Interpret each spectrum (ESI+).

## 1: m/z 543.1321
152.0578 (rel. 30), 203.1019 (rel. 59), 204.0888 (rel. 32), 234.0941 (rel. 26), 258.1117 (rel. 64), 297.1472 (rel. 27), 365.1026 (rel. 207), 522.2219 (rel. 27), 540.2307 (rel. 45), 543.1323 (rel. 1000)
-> The ion is C21H28NaO15+. This scan alone may not settle the call. Elutes at 0.3 min.

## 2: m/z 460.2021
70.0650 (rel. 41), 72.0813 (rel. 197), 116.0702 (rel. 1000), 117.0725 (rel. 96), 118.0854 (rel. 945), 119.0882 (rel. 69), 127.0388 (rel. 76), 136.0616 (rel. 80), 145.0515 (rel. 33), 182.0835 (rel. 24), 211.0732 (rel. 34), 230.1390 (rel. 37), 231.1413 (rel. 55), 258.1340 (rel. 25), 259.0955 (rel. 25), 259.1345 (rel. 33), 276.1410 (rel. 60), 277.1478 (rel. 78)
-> By mass alone: 127.0388 C6H7O3+, 118.0854 C5H12NO2+, 116.0702 C5H10NO2+, 72.0813 C4H10N+. Elutes at 0.3 min.

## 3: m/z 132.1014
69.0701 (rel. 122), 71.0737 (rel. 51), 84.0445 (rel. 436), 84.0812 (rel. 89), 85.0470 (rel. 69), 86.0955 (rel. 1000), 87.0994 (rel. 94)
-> [M+H]+ of C6H13NO2; a weak lead is Leucine, CC(C)CC(N)C(=O)O or something close to it. Class: Carboxylic acids and derivatives. Confidence 0.62. Elutes at 0.4 min.
Peak formulas, by exact mass: 69.0701 C5H9+ loss of CH5NO2; 84.0445 C4H6NO+ loss of C2H8O; 84.0812 C5H10N+ loss of CH4O2; 86.0955 C5H12N+ loss of CH2O2
Candidates for C6H13NO2 [M+H]+, with the chance of each: 62% Leucine, CC(C)CC(N)C(=O)O; 5% Isoleucine, CCC(C)C(N)C(=O)O; 33% not listed

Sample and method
Source given for the study: food metagenome
Acquired on: maXis
Study design: A reference collection of about 3500 food and beverage samples from the Global FoodOmics Project, analysed by untargeted LC-MS/MS to support a food-specific spectral search tool. The runs are not arranged as a controlled experiment with comparison groups.
Sample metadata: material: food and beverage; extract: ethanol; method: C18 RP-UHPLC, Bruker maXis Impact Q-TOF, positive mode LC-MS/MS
Data set: Global Foodomics dataset 3500
